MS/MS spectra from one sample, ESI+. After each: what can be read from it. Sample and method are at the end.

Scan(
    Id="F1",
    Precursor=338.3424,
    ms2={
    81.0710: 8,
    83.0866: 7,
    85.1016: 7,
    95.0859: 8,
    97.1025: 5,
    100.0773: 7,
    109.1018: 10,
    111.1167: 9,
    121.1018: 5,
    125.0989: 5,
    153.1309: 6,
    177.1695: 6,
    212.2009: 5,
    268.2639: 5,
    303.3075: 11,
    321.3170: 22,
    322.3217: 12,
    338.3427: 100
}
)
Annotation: A weak lead: FA 22:1 amide, C22H43NO, [M+H]+. Observed at 12.0 min.
Peak formulas, by exact mass: 81.0710 C6H9+; 83.0866 C6H11+; 85.1016 C6H13+; 95.0859 C7H11+; 97.1025 C7H13+; 100.0773 C5H10NO+; 109.1018 C8H13+; 111.1167 C8H15+; 121.1018 C9H13+; 268.2639 C17H34NO+ loss of C5H10; 303.3075 C22H39+ loss of H2O + NH3; 321.3170 C22H41O+ loss of NH3; 338.3427 C22H44NO+ (precursor)

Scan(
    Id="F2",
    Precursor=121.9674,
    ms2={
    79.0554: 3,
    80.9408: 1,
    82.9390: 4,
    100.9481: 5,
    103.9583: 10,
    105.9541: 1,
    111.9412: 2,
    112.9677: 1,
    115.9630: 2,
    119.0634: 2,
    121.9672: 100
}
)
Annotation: Reads as inorganic or metal-containing ion. This scan alone may not settle the call. Observed at 12.1 min.

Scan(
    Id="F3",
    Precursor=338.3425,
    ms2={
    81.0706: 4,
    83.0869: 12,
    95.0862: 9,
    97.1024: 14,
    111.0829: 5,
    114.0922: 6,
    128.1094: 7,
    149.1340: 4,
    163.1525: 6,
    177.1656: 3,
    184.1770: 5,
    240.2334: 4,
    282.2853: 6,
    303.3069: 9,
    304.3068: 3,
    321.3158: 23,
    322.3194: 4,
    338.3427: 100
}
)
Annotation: Likely formula C22H43NO ([M+H]+, ion C22H44NO+). Likely class: Fatty Acyls. Observed at 12.1 min.
Peak formulas, by exact mass: 81.0706 C6H9+; 83.0869 C6H11+; 95.0862 C7H11+; 97.1024 C7H13+; 114.0922 C6H12NO+; 149.1340 C11H17+ loss of C11H27NO; 177.1656 C13H21+ loss of C9H23NO; 240.2334 C15H30NO+ loss of C7H14; 303.3069 C22H39+ loss of H2O + NH3; 321.3158 C22H41O+ loss of NH3; 338.3427 C22H44NO+ (precursor)

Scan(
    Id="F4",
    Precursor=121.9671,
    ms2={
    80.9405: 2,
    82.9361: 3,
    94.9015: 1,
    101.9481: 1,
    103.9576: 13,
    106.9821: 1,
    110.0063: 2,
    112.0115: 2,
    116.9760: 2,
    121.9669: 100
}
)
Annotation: Reads as inorganic or metal-containing ion. Observed at 12.1 min.

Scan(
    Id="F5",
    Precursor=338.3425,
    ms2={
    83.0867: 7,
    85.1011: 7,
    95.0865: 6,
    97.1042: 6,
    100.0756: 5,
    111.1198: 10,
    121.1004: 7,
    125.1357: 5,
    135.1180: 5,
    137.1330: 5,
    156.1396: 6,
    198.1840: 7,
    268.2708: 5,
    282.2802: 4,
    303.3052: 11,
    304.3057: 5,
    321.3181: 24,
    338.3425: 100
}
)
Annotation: A weak lead: FA 22:1 amide, C22H43NO, [M+H]+. Observed at 12.1 min.
Peak formulas, by exact mass: 83.0867 C6H11+; 85.1011 C6H13+; 95.0865 C7H11+; 100.0756 C5H10NO+; 135.1180 C10H15+; 137.1330 C10H17+; 156.1396 C9H18NO+ loss of C13H26; 282.2802 C18H36NO+ loss of C4H8; 303.3052 C22H39+ loss of H2O + NH3; 321.3181 C22H41O+ loss of NH3; 338.3425 C22H44NO+ (precursor)

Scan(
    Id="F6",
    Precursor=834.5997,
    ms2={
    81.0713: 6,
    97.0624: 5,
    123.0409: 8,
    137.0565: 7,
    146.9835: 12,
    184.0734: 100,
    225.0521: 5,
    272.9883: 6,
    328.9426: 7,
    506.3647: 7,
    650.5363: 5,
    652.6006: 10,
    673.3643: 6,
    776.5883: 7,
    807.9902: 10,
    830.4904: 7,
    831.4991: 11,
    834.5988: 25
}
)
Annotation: Probably PC 40:6, C48H84NO8P, as [M+H]+. Observed at 12.1 min.
Peak formulas, by exact mass: 81.0713 C6H9+; 184.0734 C5H15NO4P+; 506.3647 C26H53NO6P+; 834.5988 C48H85NO8P+ (precursor)

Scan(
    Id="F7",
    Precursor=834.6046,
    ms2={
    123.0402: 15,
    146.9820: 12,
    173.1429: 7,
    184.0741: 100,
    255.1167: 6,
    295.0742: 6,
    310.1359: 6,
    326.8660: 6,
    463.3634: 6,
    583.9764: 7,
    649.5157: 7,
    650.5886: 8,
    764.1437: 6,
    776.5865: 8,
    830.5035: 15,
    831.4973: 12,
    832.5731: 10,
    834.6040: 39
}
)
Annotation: Probably PC 40:6, C48H84NO8P, as [M+H]+. This scan alone may not settle the call. Observed at 12.1 min.
Peak formulas, by exact mass: 184.0741 C5H15NO4P+; 255.1167 C13H20O3P+; 295.0742 C14H16O5P+; 834.6040 C48H85NO8P+ (precursor)

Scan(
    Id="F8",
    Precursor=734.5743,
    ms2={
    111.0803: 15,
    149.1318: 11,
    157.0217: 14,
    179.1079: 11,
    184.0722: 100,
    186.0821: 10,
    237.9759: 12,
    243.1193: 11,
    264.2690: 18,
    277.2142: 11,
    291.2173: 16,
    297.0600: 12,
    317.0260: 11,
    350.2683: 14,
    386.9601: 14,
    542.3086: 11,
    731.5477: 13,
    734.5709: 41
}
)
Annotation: Not annotated. Observed at 12.2 min.

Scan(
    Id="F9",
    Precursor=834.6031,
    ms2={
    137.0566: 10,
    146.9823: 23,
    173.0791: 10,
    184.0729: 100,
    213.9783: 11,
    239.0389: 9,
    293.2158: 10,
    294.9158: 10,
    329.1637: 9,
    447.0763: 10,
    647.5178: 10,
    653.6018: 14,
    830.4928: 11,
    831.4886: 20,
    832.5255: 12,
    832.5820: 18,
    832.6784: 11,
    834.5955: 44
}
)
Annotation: Ion formula probably C48H85NO8P+. Observed at 12.2 min.

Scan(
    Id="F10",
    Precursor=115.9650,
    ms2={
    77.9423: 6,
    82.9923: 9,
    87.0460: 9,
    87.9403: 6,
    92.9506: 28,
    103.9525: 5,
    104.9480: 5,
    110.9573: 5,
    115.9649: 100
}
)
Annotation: Reads as inorganic or metal-containing ion. Observed at 12.2 min.

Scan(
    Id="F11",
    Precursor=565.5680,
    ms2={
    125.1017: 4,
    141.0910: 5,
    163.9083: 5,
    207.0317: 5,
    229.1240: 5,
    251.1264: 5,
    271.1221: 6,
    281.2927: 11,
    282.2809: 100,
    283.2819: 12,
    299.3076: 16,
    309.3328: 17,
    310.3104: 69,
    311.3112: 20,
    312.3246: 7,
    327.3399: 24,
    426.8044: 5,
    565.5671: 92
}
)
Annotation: Ion formula probably C36H73N2O2+. Observed at 12.2 min.
Peak formulas, by exact mass: 141.0910 C8H13O2+; 282.2809 C18H36NO+; 299.3076 C18H39N2O+; 327.3399 C20H43N2O+; 565.5671 C36H73N2O2+ (precursor)
Possible structures for C36H72N2O2 [M+H]+ (probability): N-[2-(hexadecanoylamino)ethyl]octadecanamide, CCCCCCCCCCCCCCCCCC(=O)NCCNC(=O)CCCCCCCCCCCCCCC 0.29; N-[4-(hexadecanoylamino)butyl]hexadecanamide, CCCCCCCCCCCCCCCC(=O)NCCCCNC(=O)CCCCCCCCCCCCCCC 0.11; none of these 0.60

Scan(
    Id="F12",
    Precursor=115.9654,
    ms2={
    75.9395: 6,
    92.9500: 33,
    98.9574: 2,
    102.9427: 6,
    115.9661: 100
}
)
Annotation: Reads as inorganic or metal-containing ion. Observed at 12.3 min.

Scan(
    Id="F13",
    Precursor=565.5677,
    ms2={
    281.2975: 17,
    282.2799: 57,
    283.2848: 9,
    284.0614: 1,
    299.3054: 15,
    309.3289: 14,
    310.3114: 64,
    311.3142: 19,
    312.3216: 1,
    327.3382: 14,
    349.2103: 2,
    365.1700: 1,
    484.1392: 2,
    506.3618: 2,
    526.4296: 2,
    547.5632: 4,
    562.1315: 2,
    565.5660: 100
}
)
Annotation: Tentative formulas, best first: C36H73N2O2+, score 0.46. Observed at 12.3 min.

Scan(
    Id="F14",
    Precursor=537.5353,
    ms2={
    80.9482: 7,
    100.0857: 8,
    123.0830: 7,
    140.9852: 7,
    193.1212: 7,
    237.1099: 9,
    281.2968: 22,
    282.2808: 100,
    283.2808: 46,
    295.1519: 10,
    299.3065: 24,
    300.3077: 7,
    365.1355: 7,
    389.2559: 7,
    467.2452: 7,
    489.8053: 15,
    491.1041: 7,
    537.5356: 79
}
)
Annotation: Likely formula C34H68N2O2 ([M+H]+, ion C34H69N2O2+). Likely class: Fatty Acyls. Observed at 12.3 min.
Peak formulas, by exact mass: 281.2968 C18H37N2+; 282.2808 C18H36NO+; 299.3065 C18H39N2O+; 537.5356 C34H69N2O2+ (precursor)
Possible structures for C34H68N2O2 [M+H]+ (probability): N-[2-(hexadecanoylamino)ethyl]hexadecanamide, CCCCCCCCCCCCCCCC(=O)NCCNC(=O)CCCCCCCCCCCCCCC 0.38; 2-hexyl-N-[2-(2-hexyldecanoylamino)ethyl]decanamide, CCCCCCCCC(CCCCCC)C(=O)NCCNC(=O)C(CCCCCC)CCCCCCCC 0.05; none of these 0.57

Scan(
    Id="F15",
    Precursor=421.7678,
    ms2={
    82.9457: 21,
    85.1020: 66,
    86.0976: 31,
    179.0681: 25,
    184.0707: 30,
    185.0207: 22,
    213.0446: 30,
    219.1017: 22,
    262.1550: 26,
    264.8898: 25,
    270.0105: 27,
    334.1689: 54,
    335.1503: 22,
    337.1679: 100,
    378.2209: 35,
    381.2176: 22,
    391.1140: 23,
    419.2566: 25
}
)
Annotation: No annotation. Observed at 12.3 min.

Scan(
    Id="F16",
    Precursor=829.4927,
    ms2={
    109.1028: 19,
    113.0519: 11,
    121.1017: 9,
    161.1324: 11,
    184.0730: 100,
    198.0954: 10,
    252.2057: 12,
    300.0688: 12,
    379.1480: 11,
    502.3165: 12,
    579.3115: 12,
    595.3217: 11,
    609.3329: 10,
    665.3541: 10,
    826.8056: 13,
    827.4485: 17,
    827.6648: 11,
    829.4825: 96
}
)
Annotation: No confident match or formula. Observed at 12.3 min.

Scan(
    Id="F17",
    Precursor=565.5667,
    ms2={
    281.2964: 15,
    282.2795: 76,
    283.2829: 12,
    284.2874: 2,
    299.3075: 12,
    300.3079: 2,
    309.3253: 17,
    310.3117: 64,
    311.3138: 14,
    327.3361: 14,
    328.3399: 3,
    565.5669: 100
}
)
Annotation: [M+H]+ of C36H72N2O2; probably N-[2-(hexadecanoylamino)ethyl]octadecanamide, CCCCCCCCCCCCCCCCCC(=O)NCCNC(=O)CCCCCCCCCCCCCCC or a near isomer. Likely class: Fatty Acyls. This scan alone may not settle the call. Observed at 12.4 min.
Peak formulas, by exact mass: 281.2964 C18H37N2+; 282.2795 C18H36NO+; 299.3075 C18H39N2O+; 310.3117 C20H40NO+; 565.5669 C36H73N2O2+ (precursor)
Possible structures for C36H72N2O2 [M+H]+ (probability): N-[2-(hexadecanoylamino)ethyl]octadecanamide, CCCCCCCCCCCCCCCCCC(=O)NCCNC(=O)CCCCCCCCCCCCCCC 0.73; none of these 0.27

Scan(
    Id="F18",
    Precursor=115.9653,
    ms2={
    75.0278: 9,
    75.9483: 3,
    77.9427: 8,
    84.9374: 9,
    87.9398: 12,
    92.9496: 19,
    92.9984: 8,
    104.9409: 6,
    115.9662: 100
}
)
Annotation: Reads as inorganic or metal-containing ion. Observed at 12.4 min.

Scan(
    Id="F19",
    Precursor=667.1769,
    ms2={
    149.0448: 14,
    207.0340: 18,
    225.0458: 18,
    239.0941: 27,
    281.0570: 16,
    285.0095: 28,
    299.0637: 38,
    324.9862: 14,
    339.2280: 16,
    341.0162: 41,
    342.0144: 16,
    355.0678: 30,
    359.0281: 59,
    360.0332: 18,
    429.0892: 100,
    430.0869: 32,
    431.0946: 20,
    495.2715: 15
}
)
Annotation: Reads as siloxane background ion. Observed at 12.4 min.

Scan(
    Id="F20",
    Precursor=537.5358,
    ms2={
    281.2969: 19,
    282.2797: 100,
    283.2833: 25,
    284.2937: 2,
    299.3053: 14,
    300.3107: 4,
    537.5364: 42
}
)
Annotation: Ion formula probably C34H69N2O2+. This scan alone may not settle the call. Observed at 12.4 min.
Peak formulas, by exact mass: 281.2969 C18H37N2+; 282.2797 C18H36NO+; 537.5364 C34H69N2O2+ (precursor)
Possible structures for C34H68N2O2 [M+H]+ (probability): N-[2-(hexadecanoylamino)ethyl]hexadecanamide, CCCCCCCCCCCCCCCC(=O)NCCNC(=O)CCCCCCCCCCCCCCC 0.13; 2-hexyl-N-[2-(2-hexyldecanoylamino)ethyl]decanamide, CCCCCCCCC(CCCCCC)C(=O)NCCNC(=O)C(CCCCCC)CCCCCCCC 0.04; none of these 0.83

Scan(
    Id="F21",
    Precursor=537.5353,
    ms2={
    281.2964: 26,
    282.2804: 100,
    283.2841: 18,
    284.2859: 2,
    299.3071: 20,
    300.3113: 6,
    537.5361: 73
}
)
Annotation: [M+H]+ of C34H68N2O2; a weak lead is N-[2-(hexadecanoylamino)ethyl]hexadecanamide, CCCCCCCCCCCCCCCC(=O)NCCNC(=O)CCCCCCCCCCCCCCC or something close to it. Likely class: Fatty Acyls. Observed at 12.4 min.
Peak formulas, by exact mass: 281.2964 C18H37N2+; 282.2804 C18H36NO+; 299.3071 C18H39N2O+; 537.5361 C34H69N2O2+ (precursor)
Possible structures for C34H68N2O2 [M+H]+ (probability): N-[2-(hexadecanoylamino)ethyl]hexadecanamide, CCCCCCCCCCCCCCCC(=O)NCCNC(=O)CCCCCCCCCCCCCCC 0.68; none of these 0.32

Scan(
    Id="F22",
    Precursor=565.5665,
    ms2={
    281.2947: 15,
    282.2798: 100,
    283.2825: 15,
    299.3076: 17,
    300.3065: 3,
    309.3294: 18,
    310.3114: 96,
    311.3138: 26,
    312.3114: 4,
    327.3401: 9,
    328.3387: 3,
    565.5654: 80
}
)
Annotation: Tentative formulas, best first: C36H73N2O2+, score 0.54. If right, neutral C36H72N2O2, [M+H]+. If C36H73N2O2+: fragment formulas: 327.3401 C20H43N2O+, 310.3114 C20H40NO+, 309.3294 C20H41N2+, 299.3076 C18H39N2O+, 282.2798 C18H36NO+. Observed at 12.4 min.

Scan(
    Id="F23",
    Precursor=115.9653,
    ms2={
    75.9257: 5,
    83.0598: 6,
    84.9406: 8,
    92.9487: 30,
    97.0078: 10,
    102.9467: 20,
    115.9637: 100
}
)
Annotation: Reads as inorganic or metal-containing ion. This scan alone may not settle the call. Observed at 12.4 min.

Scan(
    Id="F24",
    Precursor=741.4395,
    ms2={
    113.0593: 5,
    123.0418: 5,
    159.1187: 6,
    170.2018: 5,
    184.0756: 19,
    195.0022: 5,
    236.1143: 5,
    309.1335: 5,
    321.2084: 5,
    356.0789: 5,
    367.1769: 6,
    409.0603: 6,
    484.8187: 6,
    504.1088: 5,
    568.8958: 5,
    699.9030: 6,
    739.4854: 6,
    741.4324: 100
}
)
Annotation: No annotation. Observed at 12.4 min.

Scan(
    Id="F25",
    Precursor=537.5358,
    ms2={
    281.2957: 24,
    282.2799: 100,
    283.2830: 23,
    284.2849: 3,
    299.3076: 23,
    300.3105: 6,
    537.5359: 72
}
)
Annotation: [M+H]+ of C34H68N2O2; a weak lead is N-[2-(hexadecanoylamino)ethyl]hexadecanamide, CCCCCCCCCCCCCCCC(=O)NCCNC(=O)CCCCCCCCCCCCCCC or something close to it. Likely class: Fatty Acyls. Observed at 12.4 min.
Peak formulas, by exact mass: 281.2957 C18H37N2+; 282.2799 C18H36NO+; 299.3076 C18H39N2O+; 537.5359 C34H69N2O2+ (precursor)
Possible structures for C34H68N2O2 [M+H]+ (probability): N-[2-(hexadecanoylamino)ethyl]hexadecanamide, CCCCCCCCCCCCCCCC(=O)NCCNC(=O)CCCCCCCCCCCCCCC 0.68; none of these 0.32

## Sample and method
Source: Mus musculus
Mass spectrometer: maXis 4G
Preparation in this study: Plasma extracted with 100% methanol, lyophilized, resuspended in 50:50 methanol:water; undiluted and 10x dilution injected; LC-MS/MS on maXis 4G qTOF.
Sample: extract: methanol; dose: 10x dilution; material: peripheral blood plasma; setting: specific-pathogen-free
Title: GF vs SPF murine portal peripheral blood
